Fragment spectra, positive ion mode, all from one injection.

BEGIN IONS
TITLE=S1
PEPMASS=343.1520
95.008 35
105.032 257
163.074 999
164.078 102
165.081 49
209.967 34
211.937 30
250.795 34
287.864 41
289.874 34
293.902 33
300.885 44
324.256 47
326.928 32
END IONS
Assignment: Tentatively Di(propylene glycol) dibenzoate, CC(COCC(C)OC(=O)c1ccccc1)OC(=O)c1ccccc1 or a related isomer (C20H22O5, [M+H]+). This scan alone may not settle the call. Eluted at 680 s.
Chance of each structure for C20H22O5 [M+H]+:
  Di(propylene glycol) dibenzoate, CC(COCC(C)OC(=O)c1ccccc1)OC(=O)c1ccccc1 (47%)
  2-(2-benzoyloxypropoxy)propyl benzoate, CC(COC(=O)c1ccccc1)OCC(C)OC(=O)c1ccccc1 (7%)
  3-(3-benzoyloxypropoxy)propyl benzoate, O=C(OCCCOCCCOC(=O)c1ccccc1)c1ccccc1 (5%)
  not listed (41%)
Peak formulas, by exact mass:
  163.074 C10H11O2+ loss of C10H12O3
  105.032 C7H5O+

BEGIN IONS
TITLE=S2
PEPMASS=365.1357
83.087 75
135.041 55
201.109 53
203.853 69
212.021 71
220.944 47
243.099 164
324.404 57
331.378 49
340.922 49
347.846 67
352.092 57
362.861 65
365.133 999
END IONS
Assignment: Tentative composition C20H22NaO5+. Another ion of the same compound would help confirm this. Eluted at 685 s.

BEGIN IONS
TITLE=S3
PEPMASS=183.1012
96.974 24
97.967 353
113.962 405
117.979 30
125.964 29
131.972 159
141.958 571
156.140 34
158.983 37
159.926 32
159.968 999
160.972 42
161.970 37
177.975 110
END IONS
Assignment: Likely inorganic or metal-containing ion. Eluted at 687 s.

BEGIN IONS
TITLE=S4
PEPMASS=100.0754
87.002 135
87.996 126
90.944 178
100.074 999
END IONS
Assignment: The ion is C5H10NO+. Eluted at 687 s.

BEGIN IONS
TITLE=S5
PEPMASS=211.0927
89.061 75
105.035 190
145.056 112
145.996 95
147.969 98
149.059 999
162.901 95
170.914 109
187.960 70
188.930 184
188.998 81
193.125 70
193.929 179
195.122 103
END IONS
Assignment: Tentative composition C9H16NaO4+. This scan alone may not settle the call. Eluted at 688 s.

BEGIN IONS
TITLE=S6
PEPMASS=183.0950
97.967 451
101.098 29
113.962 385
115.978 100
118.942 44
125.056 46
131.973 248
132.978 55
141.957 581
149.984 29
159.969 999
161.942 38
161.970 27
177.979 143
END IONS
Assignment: Likely inorganic or metal-containing ion. Eluted at 689 s.

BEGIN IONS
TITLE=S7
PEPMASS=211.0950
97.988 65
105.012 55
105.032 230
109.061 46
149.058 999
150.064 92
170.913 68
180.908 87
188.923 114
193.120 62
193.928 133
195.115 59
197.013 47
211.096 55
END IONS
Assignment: Likely 2-(2-Hydroxyethoxy)ethyl benzoate, O=C(OCCOCCO)c1ccccc1 (C11H14O4, [M+H]+). Class: Benzene and substituted derivatives. This scan alone may not settle the call. Eluted at 690 s.
Chance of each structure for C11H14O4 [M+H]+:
  2-(2-Hydroxyethoxy)ethyl benzoate, O=C(OCCOCCO)c1ccccc1 (70%)
  not listed (30%)
Peak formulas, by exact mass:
  211.096 C11H15O4+ precursor
  149.058 C9H9O2+ loss of C2H6O2
  105.032 C7H5O+ benzoyl

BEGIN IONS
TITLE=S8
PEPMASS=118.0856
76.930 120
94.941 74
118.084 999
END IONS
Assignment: Tentative composition C5H12NO2+. This scan alone may not settle the call. Eluted at 695 s.

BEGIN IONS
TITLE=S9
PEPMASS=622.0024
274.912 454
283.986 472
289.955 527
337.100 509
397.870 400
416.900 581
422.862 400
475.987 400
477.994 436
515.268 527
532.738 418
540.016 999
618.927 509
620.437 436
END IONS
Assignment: Likely inorganic or metal-containing ion. Eluted at 700 s.

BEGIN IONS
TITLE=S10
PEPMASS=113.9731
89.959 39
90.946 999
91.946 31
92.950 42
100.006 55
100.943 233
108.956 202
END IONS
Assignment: Likely inorganic or metal-containing ion. Eluted at 701 s.

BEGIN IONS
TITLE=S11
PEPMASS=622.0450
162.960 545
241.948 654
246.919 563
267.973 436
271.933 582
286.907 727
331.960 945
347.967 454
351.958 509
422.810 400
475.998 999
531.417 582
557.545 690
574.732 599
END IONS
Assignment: Likely inorganic or metal-containing ion. Eluted at 703 s.

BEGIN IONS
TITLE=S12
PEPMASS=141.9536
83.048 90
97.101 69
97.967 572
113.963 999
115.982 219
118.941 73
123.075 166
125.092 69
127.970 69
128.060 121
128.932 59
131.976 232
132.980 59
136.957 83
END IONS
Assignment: Likely inorganic or metal-containing ion. Eluted at 703 s.

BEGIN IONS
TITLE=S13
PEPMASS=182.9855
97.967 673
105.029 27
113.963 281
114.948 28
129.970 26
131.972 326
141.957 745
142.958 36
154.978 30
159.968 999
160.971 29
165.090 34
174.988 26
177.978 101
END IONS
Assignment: Likely inorganic or metal-containing ion. Eluted at 704 s.

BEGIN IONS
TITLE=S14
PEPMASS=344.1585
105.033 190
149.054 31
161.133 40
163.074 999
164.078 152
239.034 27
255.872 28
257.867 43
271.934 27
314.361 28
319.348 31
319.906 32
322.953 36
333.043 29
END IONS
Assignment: Tentatively Di(propylene glycol) dibenzoate, CC(COCC(C)OC(=O)c1ccccc1)OC(=O)c1ccccc1 or a related isomer (C20H22O5, [M+H]+). What was isolated is the M+1 isotope of that ion. Eluted at 708 s.

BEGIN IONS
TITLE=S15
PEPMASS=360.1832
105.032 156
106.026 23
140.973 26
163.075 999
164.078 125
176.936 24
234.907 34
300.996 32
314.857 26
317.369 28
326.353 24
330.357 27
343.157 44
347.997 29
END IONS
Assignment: Candidate ion formulas, none certain: C17H30NO5S+ (score 0.36, explains 46%). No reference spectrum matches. Eluted at 710 s.

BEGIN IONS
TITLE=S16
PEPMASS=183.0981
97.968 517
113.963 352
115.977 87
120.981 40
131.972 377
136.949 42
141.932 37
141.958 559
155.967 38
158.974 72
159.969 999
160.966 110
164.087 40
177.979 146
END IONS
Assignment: Likely inorganic or metal-containing ion. Eluted at 715 s.

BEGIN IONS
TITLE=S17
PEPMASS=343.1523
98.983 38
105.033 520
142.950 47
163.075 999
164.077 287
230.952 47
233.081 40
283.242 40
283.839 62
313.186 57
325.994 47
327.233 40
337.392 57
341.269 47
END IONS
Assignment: [M+H]+ of C20H22O5; probably Di(propylene glycol) dibenzoate, CC(COCC(C)OC(=O)c1ccccc1)OC(=O)c1ccccc1 or a near isomer. Class: Benzene and substituted derivatives. This scan alone may not settle the call. Eluted at 716 s.
Chance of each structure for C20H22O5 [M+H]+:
  Di(propylene glycol) dibenzoate, CC(COCC(C)OC(=O)c1ccccc1)OC(=O)c1ccccc1 (39%)
  2-(2-benzoyloxypropoxy)propyl benzoate, CC(COC(=O)c1ccccc1)OCC(C)OC(=O)c1ccccc1 (9%)
  3-(3-benzoyloxypropoxy)propyl benzoate, O=C(OCCCOCCCOC(=O)c1ccccc1)c1ccccc1 (8%)
  2-(1-benzoyloxypropan-2-yloxy)propyl benzoate, CC(COC(=O)c1ccccc1)OC(C)COC(=O)c1ccccc1 (7%)
  not listed (37%)
Peak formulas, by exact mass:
  163.075 C10H11O2+ loss of C10H12O3
  105.033 C7H5O+

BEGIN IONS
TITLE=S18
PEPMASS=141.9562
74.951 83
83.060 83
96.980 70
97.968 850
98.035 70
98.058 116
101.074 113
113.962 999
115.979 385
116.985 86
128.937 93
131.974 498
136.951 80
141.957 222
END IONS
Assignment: Likely inorganic or metal-containing ion. Eluted at 718 s.

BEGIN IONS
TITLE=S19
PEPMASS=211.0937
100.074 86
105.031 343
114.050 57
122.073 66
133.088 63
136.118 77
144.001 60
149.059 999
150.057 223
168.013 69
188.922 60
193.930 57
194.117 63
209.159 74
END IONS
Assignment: Tentative composition C9H16NaO4+. This scan alone may not settle the call. Eluted at 720 s.

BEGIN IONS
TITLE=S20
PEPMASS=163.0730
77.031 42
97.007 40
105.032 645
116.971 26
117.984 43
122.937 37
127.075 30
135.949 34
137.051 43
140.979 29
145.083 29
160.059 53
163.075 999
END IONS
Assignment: Formula: undetermined. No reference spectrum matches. Eluted at 721 s.

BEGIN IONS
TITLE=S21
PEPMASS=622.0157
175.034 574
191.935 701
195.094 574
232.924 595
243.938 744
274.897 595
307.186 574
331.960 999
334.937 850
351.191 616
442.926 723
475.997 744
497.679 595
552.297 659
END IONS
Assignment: Likely inorganic or metal-containing ion. Eluted at 727 s.

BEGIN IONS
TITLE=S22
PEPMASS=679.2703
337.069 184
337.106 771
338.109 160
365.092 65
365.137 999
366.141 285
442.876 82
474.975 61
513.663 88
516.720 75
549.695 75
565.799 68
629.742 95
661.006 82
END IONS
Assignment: Tentative composition C35H44NaO12+. This scan alone may not settle the call. Eluted at 731 s.
Peak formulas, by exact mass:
  365.137 C22H21O5+
  337.106 C20H17O5+
  337.069 C19H13O6+

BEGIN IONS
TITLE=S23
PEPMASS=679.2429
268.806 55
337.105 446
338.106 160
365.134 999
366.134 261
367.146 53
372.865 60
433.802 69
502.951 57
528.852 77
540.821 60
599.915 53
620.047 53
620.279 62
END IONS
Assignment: Likely formula C35H34N8O5S ([M+H]+, ion C35H35N8O5S+). This scan alone may not settle the call. Eluted at 736 s.
Chance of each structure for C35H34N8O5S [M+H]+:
  [C-]#[N+]C(=Cc1cc2c(s1)-c1ccc(N(C)CCOC(=O)NCc3ccc(COc4nc(N)nc5nc[nH]c45)cc3)cc1C2(C)C)C(=O)OC (13%)
  COC(=O)C(C#N)=Cc1cc2c(s1)-c1ccc(N(C)CCOC(=O)NCc3ccc(COc4nc(N)nc5nc[nH]c45)cc3)cc1C2(C)C (6%)
  not listed (81%)

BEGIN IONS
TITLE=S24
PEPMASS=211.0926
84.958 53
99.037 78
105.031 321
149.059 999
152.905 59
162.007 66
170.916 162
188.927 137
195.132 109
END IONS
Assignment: Tentative composition C9H16NaO4+. This scan alone may not settle the call. Eluted at 742 s.

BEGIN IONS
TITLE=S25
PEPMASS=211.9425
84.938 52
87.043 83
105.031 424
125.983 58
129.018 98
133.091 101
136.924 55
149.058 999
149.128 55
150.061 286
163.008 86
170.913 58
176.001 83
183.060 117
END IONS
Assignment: Formula: undetermined. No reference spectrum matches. Eluted at 755 s.

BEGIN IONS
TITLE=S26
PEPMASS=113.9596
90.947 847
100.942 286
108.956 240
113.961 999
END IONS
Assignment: Likely inorganic or metal-containing ion. Eluted at 756 s.

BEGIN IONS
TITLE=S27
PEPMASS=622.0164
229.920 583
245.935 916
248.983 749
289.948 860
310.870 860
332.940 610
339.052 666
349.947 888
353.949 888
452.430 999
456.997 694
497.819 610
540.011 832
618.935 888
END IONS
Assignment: Likely inorganic or metal-containing ion. Eluted at 762 s.

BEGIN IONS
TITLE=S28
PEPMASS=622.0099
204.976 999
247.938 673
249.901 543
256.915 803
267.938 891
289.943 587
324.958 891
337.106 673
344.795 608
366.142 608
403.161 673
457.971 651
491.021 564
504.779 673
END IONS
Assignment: Likely inorganic or metal-containing ion. Eluted at 764 s.

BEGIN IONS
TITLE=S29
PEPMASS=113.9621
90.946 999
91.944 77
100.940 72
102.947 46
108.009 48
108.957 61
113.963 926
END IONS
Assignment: Likely inorganic or metal-containing ion. This scan alone may not settle the call. Eluted at 767 s.

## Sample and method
Source: Homo sapiens
Instrument: maXis
Run details: material: feces
Title: Danone fermentation study
